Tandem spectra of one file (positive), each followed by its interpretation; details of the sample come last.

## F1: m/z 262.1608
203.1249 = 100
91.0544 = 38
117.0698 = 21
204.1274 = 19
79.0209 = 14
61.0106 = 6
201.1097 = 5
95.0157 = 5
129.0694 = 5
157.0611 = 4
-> Fragments with one fitting formula: 117.0698 C9H9+, 91.0544 C7H7+. RT = 7.7 min

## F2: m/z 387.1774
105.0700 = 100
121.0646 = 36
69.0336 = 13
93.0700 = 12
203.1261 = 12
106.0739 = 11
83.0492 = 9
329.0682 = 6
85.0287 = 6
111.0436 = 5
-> Fragment formulas: 121.0646 C8H9O+, 105.0700 C8H9+. Likely formula C22H26O6 ([M+H]+, ion C22H27O6+). RT = 7.8 min.
Structure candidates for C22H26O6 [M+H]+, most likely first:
0.34 Cc1ccc(C2OC3COC(c4ccc(C)cc4)OC3C(C(O)CO)O2)cc1
0.11 Cc1ccccc1C1(C)OC2COC(c3ccccc3)OC2C(C(O)CO)O1
0.06 Cc1ccc(C2OCC(C(O)C(O)C3COC(c4ccc(C)cc4)O3)O2)cc1
0.05 CC1(c2ccccc2)OC2COC(C)(c3ccccc3)OC2C(C(O)CO)O1
0.04 Cc1ccc(C2OCC(C3OC(c4ccc(C)cc4)OC3C(O)CO)O2)cc1
0.40 not listed

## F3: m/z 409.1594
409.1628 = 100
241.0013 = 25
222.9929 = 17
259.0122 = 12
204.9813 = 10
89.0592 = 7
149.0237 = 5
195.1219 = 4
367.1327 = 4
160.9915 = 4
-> Ion formula probably C22H26NaO6+. This ion alone may not settle the call. RT = 7.9 min

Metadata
Species: Taonia atomaria
Acquired on: LCMS-qTOF
Preparation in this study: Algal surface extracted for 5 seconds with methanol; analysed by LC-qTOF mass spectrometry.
Sample metadata: material: algal surface extract; extract: methanol, 5 s surface rinse
Dataset: Taonia atomaria COHESION project surface extract
Tags: Seaweed, Surface, Brown algae, Surface metabolites
